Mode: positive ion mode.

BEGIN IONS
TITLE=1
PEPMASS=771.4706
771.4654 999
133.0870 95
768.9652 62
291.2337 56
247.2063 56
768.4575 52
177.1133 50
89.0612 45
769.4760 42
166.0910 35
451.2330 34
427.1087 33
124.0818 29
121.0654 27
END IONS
By mass alone: 89.0612 C4H9O2+. No formula scored well. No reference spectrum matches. Retention 6.9 min.

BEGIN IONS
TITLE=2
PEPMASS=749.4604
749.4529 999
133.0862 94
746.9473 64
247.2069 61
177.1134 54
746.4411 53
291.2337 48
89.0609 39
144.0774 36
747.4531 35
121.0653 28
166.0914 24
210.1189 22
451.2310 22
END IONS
By mass alone: 89.0609 C4H9O2+. No formula scored well. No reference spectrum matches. Retention 6.9 min.

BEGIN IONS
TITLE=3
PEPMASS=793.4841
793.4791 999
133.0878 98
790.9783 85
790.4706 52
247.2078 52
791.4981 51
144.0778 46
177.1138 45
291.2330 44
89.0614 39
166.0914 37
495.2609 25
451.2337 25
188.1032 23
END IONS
By mass alone: 89.0614 C4H9O2+. No formula scored well. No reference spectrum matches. Retention 6.9 min.

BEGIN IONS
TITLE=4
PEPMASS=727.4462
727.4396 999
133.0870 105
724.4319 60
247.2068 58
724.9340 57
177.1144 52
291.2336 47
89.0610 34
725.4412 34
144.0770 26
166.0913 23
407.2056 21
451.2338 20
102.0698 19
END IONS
By mass alone: 89.0610 C4H9O2+. No formula scored well. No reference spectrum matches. Retention 6.9 min.

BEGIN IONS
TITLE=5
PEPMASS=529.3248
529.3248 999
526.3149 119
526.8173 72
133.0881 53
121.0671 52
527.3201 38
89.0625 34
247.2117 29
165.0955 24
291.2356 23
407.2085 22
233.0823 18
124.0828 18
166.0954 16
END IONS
Best ion formula, uncertain: C26H51NaO7P+. This ion alone may not settle the call. Retention 7.0 min.

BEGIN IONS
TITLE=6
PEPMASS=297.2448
183.1396 999 C11H19O2+ loss of C7H14O
153.1293 815 C10H17O+ loss of C8H16O2
95.0870 485 C7H11+
169.1605 350 C11H21O+ loss of C7H12O2
93.0716 344 C7H9+
135.1186 333 C10H15+ loss of C8H18O3
109.1035 313
169.1245 291 C10H17O2+ loss of C8H16O
81.0724 233
107.0868 196 C8H11+ loss of C10H22O3
251.2397 180 C17H31O+ loss of CH2O2
83.0870 177 C6H11+
121.1012 161 C9H13+ loss of C9H20O3
69.0729 141
END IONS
Composition C18H33O3+; not identified further. This scan alone may not settle the call. Retention 7.1 min.

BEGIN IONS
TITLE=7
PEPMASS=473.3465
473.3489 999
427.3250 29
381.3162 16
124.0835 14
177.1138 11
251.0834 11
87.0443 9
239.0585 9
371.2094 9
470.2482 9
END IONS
Best ion formula, uncertain: C26H49O7+. This scan alone may not settle the call. Retention 7.1 min.

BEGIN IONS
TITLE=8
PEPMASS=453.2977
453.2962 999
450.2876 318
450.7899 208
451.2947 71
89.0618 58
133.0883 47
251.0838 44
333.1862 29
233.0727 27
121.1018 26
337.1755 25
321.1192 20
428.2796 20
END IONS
Best ion formula, uncertain: C27H42NaO4+. This ion alone may not settle the call. Retention 7.2 min.

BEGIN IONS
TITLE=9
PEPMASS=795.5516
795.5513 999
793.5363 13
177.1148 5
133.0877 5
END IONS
Best ion formula, uncertain: C39H80NaO14+. This ion alone may not settle the call. Retention 7.2 min.

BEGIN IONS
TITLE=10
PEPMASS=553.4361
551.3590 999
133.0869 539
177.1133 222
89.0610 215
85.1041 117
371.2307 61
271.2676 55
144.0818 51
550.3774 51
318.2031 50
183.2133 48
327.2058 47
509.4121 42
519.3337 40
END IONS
Best ion formula, uncertain: C29H61O9+. Retention 7.3 min.

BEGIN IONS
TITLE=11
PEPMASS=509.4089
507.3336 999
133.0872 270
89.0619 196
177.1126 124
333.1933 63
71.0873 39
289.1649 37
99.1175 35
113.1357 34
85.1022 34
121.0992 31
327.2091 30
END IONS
Composition C27H57O8+; not identified further. This scan alone may not settle the call. Much of the strong signal is not assigned to this ion. Retention 7.3 min.

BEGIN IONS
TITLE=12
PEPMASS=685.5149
133.0866 999 C6H13O3+
177.1134 529 C8H17O4+
89.0604 524 C4H9O2+
683.4327 280
117.0930 174 C6H13O2+
355.2825 133 C21H39O4+
619.4412 129 C33H63O10+ loss of C2H10O2
134.0880 122
221.1355 120 C17H17+
503.3116 88 C22H47O12+ loss of C13H26
85.1043 86
682.4516 84
682.4236 81
636.4154 76
END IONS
Likely formula C35H72O12 ([M+H]+, ion C35H73O12+). Retention 7.3 min.
Ranked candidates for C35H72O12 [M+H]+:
- CCCCCCCCCCCCCOCCOCCOCCOCCOCCOCCOCCOCCOCCOCCOCCO (0.42)
- CC(C)CCCCCCCCCCOCCOCCOCCOCCOCCOCCOCCOCCOCCOCCOCCO (0.05)
- none of these (0.53)

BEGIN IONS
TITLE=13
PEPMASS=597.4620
133.0871 999 C6H13O3+
89.0618 699
177.1125 409 C8H17O4+
595.3841 218
381.0973 169
233.0816 133
85.1031 130 C6H13+
113.1345 90 C8H17+
127.1492 73 C9H19+
134.0913 70
407.0642 69
221.1392 64 C10H21O5+
479.1717 59
384.2505 58
END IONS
Likely formula C31H64O10 ([M+H]+, ion C31H65O10+). This scan alone may not settle the call. Retention 7.3 min.
Ranked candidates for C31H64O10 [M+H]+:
- CCCCCCCCCCCCCOCCOCCOCCOCCOCCOCCOCCOCCOCCO (0.23)
- CC(C)CCCCCCCCCCOCCOCCOCCOCCOCCOCCOCCOCCOCCO (0.04)
- CCCCCCCCCCC(C)COCCOCCOCCOCCOCCOCCOCCOCCOCCO (0.03)
- none of these (0.70)

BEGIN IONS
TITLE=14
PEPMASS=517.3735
517.3756 999 C26H54NaO8+ (precursor)
133.0868 23 C6H13O3+
515.3721 13
89.0599 13 C4H9O2+
177.1135 10 C8H17O4+
363.1906 7
494.3023 7
515.3159 6
514.3303 6
144.0791 6
END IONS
Tentatively Dodecylheptaglycol, CCCCCCCCCCCCOCCOCCOCCOCCOCCOCCOCCO or a related isomer (C26H54O8, [M+Na]+). This ion alone may not settle the call. Retention 7.3 min.

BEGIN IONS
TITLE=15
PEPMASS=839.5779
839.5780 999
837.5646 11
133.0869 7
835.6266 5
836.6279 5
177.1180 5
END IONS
Best ion formula, uncertain: C41H84NaO15+. This scan alone may not settle the call. Retention 7.3 min.

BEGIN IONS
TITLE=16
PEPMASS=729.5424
133.0870 999 C6H13O3+
89.0615 491 C4H9O2+
177.1138 417 C8H17O4+
183.2133 220
221.1389 127 C10H21O5+
726.4831 109
85.1033 97
117.0908 89 C6H13O2+
175.0983 84 C8H15O4+
134.0904 81
663.4776 81
161.1183 80 C8H17O3+
227.2411 76
113.1331 75 C8H17+
END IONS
Best ion formula, uncertain: C37H77O13+. This ion alone may not settle the call. Retention 7.4 min.

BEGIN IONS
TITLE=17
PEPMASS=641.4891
325.2009 999 C18H29O5+
337.1068 690
326.2045 175
133.0870 171 C6H13O3+
338.1113 119
89.0610 98 C4H9O2+
177.1123 91 C8H17O4+
327.2061 39
END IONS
Composition C33H69O11+; not identified further. Class: Organooxygen compounds. This scan alone may not settle the call. Retention 7.4 min.

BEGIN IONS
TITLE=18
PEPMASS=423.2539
180.9908 999 C4H6O6P+
152.9958 493 C3H6O5P+
162.9803 356 C4H4O5P+
199.0016 163
134.9851 107 C3H4O4P+
181.9941 47
237.0535 43 C8H14O6P+ loss of C12H26O
END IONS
[M+H]+ of C20H39O7P; best candidate, uncertain: dibutyl 2-dibutoxyphosphorylbutanedioate, CCCCOC(=O)CC(C(=O)OCCCC)P(=O)(OCCCC)OCCCC. This scan alone may not settle the call. Retention 7.5 min.
Ranked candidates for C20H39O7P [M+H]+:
- dibutyl 2-dibutoxyphosphorylbutanedioate, CCCCOC(=O)CC(C(=O)OCCCC)P(=O)(OCCCC)OCCCC (0.56)
- none of these (0.44)

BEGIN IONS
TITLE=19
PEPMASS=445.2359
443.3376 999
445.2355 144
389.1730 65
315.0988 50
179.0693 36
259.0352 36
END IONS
Best ion formula, uncertain: C20H39NaO7P+. Much of the strong signal is not assigned to this ion. Retention 7.5 min.

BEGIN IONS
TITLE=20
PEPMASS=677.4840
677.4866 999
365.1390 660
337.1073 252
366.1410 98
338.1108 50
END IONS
Best ion formula, uncertain: C34H70NaO11+. This ion alone may not settle the call. Retention 7.8 min.

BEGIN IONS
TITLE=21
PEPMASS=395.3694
145.1010 999 C11H13+
159.1171 795 C12H15+
395.3729 771
131.0885 389
161.1355 359
147.1230 348
95.0866 313 C7H11+
173.1361 302
213.1637 217 C16H21+ loss of C13H26
133.0859 211
119.0844 199 C9H11+
107.0867 190 C8H11+
157.1018 190 C12H13+
105.0694 172 C8H9+
END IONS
Best ion formula, uncertain: C29H47+. This scan alone may not settle the call. Retention 7.8 min.

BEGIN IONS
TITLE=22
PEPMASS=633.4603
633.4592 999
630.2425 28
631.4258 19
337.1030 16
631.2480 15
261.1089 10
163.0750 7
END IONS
Best ion formula, uncertain: C32H66NaO10+. This ion alone may not settle the call. Retention 7.8 min.

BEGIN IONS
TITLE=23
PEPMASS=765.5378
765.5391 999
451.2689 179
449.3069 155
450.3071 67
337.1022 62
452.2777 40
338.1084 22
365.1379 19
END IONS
Best ion formula, uncertain: C42H79NaO8P+. This ion alone may not settle the call. Retention 7.9 min.

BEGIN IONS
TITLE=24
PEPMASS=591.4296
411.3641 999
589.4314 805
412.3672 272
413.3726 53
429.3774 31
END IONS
Composition C35H59O7+; not identified further. This scan alone may not settle the call. Retention 8.0 min.

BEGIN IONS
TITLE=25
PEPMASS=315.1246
149.0602 999 C9H9O2+ loss of C9H10O3
105.0343 336 C7H5O+
150.0648 104
106.0361 49
END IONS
[M+H]+ of C18H18O5; probably Diethylene glycol dibenzoate, O=C(OCCOCCOC(=O)c1ccccc1)c1ccccc1 or a near isomer. Retention 8.0 min.
Ranked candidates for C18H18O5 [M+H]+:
- Diethylene glycol dibenzoate, O=C(OCCOCCOC(=O)c1ccccc1)c1ccccc1 (0.42)
- none of these (0.58)

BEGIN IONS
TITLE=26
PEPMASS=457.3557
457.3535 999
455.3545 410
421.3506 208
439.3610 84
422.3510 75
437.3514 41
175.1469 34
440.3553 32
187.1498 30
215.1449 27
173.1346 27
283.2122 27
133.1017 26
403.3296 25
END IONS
Best ion formula, uncertain: C30H47O3+. What was isolated is the M+2 isotope of that ion. Retention 8.0 min.

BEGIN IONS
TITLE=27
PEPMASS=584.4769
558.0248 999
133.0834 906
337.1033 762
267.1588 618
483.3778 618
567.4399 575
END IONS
Best ion formula, uncertain: C30H66NO9+. This scan alone may not settle the call. Retention 8.1 min.

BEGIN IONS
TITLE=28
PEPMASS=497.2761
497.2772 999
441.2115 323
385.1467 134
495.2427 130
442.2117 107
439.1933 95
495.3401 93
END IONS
Composition C28H43NaO4P+; not identified further. This ion alone may not settle the call. Retention 8.2 min.

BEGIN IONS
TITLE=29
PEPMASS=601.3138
601.3138 999 C28H51NaO10P+ (precursor)
315.0984 366
527.2404 180 C24H41NaO9P+ loss of C4H10O
545.2512 145 C24H43NaO10P+ loss of C4H8
259.0347 130
179.0683 128 C8H12NaO3+
499.2448 109
471.1754 94 C20H33NaO9P+ loss of C8H18O
501.2598 48
316.1025 47
528.2437 47
546.2560 38
443.1838 34 C19H33NaO8P+ loss of C9H18O2
500.2510 33
END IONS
Likely formula C28H51O10P ([M+Na]+, ion C28H51NaO10P+). This scan alone may not settle the call. Retention 8.2 min.

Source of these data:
Organism or sample type: Homo sapiens
Instrument: maXis
Preparation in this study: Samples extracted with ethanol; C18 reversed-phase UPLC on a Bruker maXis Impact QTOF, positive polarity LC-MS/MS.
Method: C18 RP-UPLC maXis Impact positive mode
Clinical group: healthy late preterm infant
Material: skin swab
Tags: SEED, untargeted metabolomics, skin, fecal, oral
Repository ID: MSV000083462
